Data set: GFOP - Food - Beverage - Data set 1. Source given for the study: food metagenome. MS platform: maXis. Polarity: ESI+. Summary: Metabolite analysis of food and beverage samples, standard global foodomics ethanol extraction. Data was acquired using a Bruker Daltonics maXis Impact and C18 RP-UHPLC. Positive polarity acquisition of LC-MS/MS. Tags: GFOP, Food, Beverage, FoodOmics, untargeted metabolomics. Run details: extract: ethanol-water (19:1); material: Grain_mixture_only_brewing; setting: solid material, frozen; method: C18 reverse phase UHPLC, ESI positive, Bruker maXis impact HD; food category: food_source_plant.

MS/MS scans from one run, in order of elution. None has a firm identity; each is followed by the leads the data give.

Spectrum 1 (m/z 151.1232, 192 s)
94.066 = 5 "C6H8N+ (loss of C3H7N)"
121.077 = 5
135.093 = 36 "C8H11N2+ (loss of CH4)"
136.099 = 100 "C8H12N2+•"
137.103 = 12
151.122 = 68 "precursor"
Result: Best ion formula, uncertain: C9H15N2+. The call may need more than this one scan. Confidence 0.79.
Ranked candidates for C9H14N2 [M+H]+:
  2-ethyl-3,5,6-trimethylpyrazine, CCc1nc(C)c(C)nc1C (11%)
  3,5-diethyl-2-methylpyrazine, CCc1cnc(C)c(CC)n1 (5%)
  Diethylmethyl pyrazine, CCc1ncc(C)nc1CC (5%)
  2,5-diethyl-3-methylpyrazine, CCc1cnc(CC)c(C)n1 (3%)
  other (76%)

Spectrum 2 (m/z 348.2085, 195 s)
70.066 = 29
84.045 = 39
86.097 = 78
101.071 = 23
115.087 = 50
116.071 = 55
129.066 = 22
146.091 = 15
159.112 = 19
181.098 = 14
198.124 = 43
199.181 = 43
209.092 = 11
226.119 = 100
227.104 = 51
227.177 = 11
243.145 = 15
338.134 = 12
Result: By mass alone: 129.066 C5H9N2O2+, 116.071 C5H10NO2+, 115.087 C5H11N2O+, 101.071 C4H9N2O+, 86.097 C5H12N+, 84.045 C4H6NO+. Often a marker: 86.097 (leucine or isoleucine immonium), 84.045 (glutamate or glutamine fragment); isomers are possible.

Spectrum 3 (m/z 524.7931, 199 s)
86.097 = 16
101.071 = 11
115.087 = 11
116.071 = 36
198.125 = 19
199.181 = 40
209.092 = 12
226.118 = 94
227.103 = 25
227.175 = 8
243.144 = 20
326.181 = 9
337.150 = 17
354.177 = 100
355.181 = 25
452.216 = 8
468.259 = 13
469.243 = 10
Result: By mass alone: 116.071 C5H10NO2+, 115.087 C5H11N2O+, 101.071 C4H9N2O+, 86.097 C5H12N+. Often a marker: 86.097 (leucine or isoleucine immonium); isomers are possible.

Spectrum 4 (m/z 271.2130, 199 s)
114.103 = 24 "C5H12N3+"
155.154 = 18 "C9H19N2+"
156.138 = 100 "C9H18NO+"
157.144 = 7
198.161 = 35 "C10H20N3O+ (loss of C3H7NO)"
215.188 = 14
271.212 = 14 "precursor"
Result: C13H27N4O2+; most likely C13H26N4O2 as [M+H]+. No structure assigned. Confidence 0.83.

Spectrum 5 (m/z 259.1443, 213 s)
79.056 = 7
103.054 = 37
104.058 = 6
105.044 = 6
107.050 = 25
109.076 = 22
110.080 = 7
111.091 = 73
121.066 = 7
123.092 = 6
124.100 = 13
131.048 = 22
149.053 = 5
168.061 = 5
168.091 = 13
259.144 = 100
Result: Best ion formula, uncertain: C15H19N2O2+. Another ion of the same compound would help confirm this.

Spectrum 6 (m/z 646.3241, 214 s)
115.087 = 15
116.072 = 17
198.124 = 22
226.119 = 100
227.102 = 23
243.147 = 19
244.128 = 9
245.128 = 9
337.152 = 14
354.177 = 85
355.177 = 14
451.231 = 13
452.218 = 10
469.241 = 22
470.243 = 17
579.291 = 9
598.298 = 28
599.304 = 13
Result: By mass alone: 116.072 C5H10NO2+, 115.087 C5H11N2O+.

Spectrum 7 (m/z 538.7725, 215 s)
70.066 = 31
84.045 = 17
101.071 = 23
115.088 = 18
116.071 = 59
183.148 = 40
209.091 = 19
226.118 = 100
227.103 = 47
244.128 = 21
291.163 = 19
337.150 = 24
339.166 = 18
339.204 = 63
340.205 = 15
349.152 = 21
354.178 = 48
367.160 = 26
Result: By mass alone: 116.071 C5H10NO2+, 101.071 C4H9N2O+.

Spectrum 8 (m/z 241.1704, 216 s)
103.056 = 14
105.070 = 100 "C8H9+"
106.075 = 11
121.066 = 5
121.085 = 10
241.170 = 9 "precursor"
Result: Best ion formula, uncertain: C16H21N2+. Another ion of the same compound would help confirm this. Confidence 0.75.
